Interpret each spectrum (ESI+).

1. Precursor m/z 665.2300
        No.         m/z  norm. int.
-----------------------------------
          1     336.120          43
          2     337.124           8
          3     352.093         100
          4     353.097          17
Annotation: Formula candidates: C28H41O18+, score 0.35. RT 3.6 min.

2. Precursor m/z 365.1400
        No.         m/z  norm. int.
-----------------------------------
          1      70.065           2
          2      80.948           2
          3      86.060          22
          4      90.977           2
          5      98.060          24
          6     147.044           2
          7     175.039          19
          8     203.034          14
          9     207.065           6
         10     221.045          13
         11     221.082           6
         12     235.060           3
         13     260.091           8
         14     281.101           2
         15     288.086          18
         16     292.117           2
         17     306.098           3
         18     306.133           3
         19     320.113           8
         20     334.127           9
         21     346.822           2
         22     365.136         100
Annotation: Fragments with one fitting formula: 86.060 C4H8NO+, 70.065 C4H8N+. RT 3.5 min.

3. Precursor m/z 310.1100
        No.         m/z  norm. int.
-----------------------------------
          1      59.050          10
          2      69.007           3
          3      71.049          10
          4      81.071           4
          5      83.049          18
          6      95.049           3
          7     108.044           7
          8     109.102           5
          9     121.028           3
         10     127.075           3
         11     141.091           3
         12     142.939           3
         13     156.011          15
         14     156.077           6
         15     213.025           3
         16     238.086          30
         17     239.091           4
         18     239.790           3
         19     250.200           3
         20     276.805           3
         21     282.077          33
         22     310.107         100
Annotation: Fragments with one fitting formula: 109.102 C8H13+, 81.071 C6H9+, 59.050 C3H7O+. RT 3.8 min.

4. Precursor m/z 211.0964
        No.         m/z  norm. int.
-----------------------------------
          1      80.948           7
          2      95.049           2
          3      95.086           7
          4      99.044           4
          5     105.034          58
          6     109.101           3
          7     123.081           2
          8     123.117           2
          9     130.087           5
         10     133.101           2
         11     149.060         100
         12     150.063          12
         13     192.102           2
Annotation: [M+H]+ of C11H14O4; a weak lead is 2-(2-Hydroxyethoxy)ethyl benzoate, O=C(OCCOCCO)c1ccccc1 or something close to it. Likely class: Benzene and substituted derivatives. Confidence 0.52. RT 3.8 min.
Possible structures for C11H14O4 [M+H]+ (probability): 2-(2-Hydroxyethoxy)ethyl benzoate, O=C(OCCOCCO)c1ccccc1 43% | something else 57%
Peak assignments: 149.060 = C9H9O2+ (C2H6O2 lost) | 105.034 = C7H5O+ | 99.044 = C5H7O2+ | 95.086 = C7H11+

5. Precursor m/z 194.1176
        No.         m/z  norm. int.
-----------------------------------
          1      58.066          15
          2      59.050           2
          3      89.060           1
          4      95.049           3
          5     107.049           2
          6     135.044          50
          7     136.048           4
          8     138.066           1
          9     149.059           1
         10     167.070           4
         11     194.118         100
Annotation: [M]+ of C11H16NO2; a weak lead is (4-carboxyphenyl)methyl-trimethylazanium, C[N+](C)(C)Cc1ccc(C(=O)O)cc1 or something close to it. Confidence 0.52. RT 3.6 min.
Possible structures for C11H16NO2 [M]+ (probability): (4-carboxyphenyl)methyl-trimethylazanium, C[N+](C)(C)Cc1ccc(C(=O)O)cc1 39% | (3-carboxyphenyl)methyl-trimethylazanium, C[N+](C)(C)Cc1cccc(C(=O)O)c1 6% | something else 55%
Peak assignments: 194.118 = C11H16NO2+ precursor | 135.044 = C8H7O2+ (C3H9N lost) | 95.049 = C6H7O+ (C5H9NO lost) | 58.066 = C3H8N+

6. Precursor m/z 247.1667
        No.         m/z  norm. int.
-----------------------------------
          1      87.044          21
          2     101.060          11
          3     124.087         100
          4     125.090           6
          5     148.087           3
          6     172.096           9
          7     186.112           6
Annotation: Ion formula probably C12H19N6+. This spectrum alone may not be enough to confirm it. Confidence 0.72. RT 3.7 min.
Peak assignments: 124.087 = C6H10N3+

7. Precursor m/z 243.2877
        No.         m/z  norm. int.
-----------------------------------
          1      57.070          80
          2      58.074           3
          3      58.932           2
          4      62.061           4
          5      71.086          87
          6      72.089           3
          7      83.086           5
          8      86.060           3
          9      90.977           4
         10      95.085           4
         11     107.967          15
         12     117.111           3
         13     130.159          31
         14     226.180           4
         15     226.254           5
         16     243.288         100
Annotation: Ion formula C16H36N+; adduct and structure open. Likely class: Organonitrogen compounds. The selected precursor is its M+1 isotope peak. Confidence 0.97. RT 3.5 min.

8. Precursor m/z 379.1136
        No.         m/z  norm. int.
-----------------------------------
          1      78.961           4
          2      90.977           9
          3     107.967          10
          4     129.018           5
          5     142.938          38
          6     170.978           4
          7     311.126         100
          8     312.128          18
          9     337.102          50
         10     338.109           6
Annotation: Ion formula C20H20NaO6+; adduct and structure open. This scan alone may not settle the call. RT 3.8 min.

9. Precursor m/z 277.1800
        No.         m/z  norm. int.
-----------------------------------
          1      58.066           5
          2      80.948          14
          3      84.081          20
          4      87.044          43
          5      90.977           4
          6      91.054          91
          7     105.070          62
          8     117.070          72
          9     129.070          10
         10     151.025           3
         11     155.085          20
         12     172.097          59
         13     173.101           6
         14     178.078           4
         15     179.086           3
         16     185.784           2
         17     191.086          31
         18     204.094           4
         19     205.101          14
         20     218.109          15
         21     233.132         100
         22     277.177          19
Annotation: Fragments with one fitting formula: 129.070 C10H9+, 117.070 C9H9+, 105.070 C8H9+, 91.054 C7H7+, 87.044 C4H7O2+, 84.081 C5H10N+, 58.066 C3H8N+. Possible markers: 91.054 (benzyl or tropylium), 84.081 (lysine or pipecolate immonium). RT 3.8 min.

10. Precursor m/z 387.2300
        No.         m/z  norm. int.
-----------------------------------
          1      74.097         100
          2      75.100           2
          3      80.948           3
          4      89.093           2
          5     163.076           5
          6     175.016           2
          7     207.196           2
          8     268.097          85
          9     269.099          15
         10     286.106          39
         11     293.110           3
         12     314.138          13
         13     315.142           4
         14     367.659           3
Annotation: Ion C22H31N2O4+, likely [M+H]+ of C22H30N2O4; structure open. Confidence 0.90. RT 3.6 min.
Peak assignments: 314.138 = C18H20NO4+ (C4H11N lost) | 286.106 = C16H16NO4+ | 163.076 = C10H11O2+ | 74.097 = C4H12N+

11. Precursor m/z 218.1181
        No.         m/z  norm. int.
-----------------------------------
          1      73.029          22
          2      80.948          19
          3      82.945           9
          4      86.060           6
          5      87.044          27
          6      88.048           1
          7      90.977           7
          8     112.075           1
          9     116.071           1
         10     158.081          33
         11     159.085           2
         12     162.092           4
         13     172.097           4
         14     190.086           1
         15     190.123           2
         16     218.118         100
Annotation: Fragments with one fitting formula: 87.044 C4H7O2+, 86.060 C4H8NO+, 73.029 C3H5O2+. RT 3.8 min.

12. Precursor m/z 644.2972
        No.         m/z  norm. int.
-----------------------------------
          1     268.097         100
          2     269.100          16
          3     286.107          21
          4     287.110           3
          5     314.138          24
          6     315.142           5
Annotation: Likely Coumarin 314, CCOC(=O)c1cc2cc3c4c(c2oc1=O)CCCN4CCC3 (C18H19NO4, [2M+NH4]+). Likely class: Coumarins and derivatives. This ion alone may not settle the call. Confidence 0.84. RT 3.5 min.
Peak assignments: 314.138 = C18H20NO4+ | 286.107 = C16H16NO4+ (*OC(=O)c1cc2cc3c4c(c2oc1=O)CCCN4CCC3) | 268.097 = C16H14NO3+ (*C(=O)c1cc2cc3c4c(c2oc1=O)CCCN4CCC3)

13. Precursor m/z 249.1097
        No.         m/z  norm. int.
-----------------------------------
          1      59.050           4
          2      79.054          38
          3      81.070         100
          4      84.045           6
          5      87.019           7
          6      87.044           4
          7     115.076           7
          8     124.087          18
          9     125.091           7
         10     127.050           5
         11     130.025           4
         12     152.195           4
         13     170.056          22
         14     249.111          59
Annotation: Ion formula probably C12H18NaO4+. Confidence 0.69. RT 3.6 min.
Possible structures for C12H18O4 [M+Na]+ (probability): 2,9-dioxabicyclo[8.2.2]tetradecane-3,8-dione, O=C1CCCCC(=O)OC2CCC(CC2)O1 5% | 6-hex-5-ynoxy-6-oxohexanoic acid, C#CCCCCOC(=O)CCCCC(=O)O 5% | something else 90%
Peak assignments: 249.111 = C12H18NaO4+ precursor | 170.056 = C8H10O4+• | 115.076 = C6H11O2+ | 87.044 = C4H7O2+ | 81.070 = C6H9+ | 79.054 = C6H7+ | 59.050 = C3H7O+

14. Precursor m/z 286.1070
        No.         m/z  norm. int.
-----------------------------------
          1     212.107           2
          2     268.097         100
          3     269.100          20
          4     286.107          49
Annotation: Likely Coumarin 343, O=C(O)c1cc2cc3c4c(c2oc1=O)CCCN4CCC3 (C16H15NO4, [M+H]+). Likely class: Coumarins and derivatives. Confidence 0.82. RT 3.5 min.
Possible structures for C16H15NO4 [M+H]+ (probability): Coumarin 343, O=C(O)c1cc2cc3c4c(c2oc1=O)CCCN4CCC3 82% | something else 18%
Peak assignments: 286.107 = C16H16NO4+ precursor | 268.097 = C16H14NO3+ (H2O lost)

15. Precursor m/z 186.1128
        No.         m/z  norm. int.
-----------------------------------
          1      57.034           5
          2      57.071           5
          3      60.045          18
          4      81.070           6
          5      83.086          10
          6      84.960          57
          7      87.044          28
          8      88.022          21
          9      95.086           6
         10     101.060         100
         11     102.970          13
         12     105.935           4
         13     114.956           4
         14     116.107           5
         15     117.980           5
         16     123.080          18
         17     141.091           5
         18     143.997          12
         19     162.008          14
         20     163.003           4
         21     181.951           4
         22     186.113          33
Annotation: Ion C9H16NO3+, likely [M+H]+ of C9H15NO3; structure open. Confidence 0.73. RT 3.6 min.
Peak assignments: 186.113 = C9H16NO3+ precursor | 141.091 = C8H13O2+ (CH3NO lost) | 123.080 = C8H11O+ (CH5NO2 lost) | 116.107 = C6H14NO+ (C3H2O2 lost) | 101.060 = C5H9O2+ (C4H7NO lost) | 95.086 = C7H11+ (C2H5NO3 lost) | 87.044 = C4H7O2+ (C5H9NO lost) | 83.086 = C6H11+ | 81.070 = C6H9+ | 60.045 = C2H6NO+ | 57.071 = C4H9+ | 57.034 = C3H5O+

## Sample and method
Species: Homo sapiens
Mass spectrometer: Q Exactive
Run details: run type: standard; extract: ethanol-water (9:1); method: C18 reverse phase, positive ESI, Q Exactive
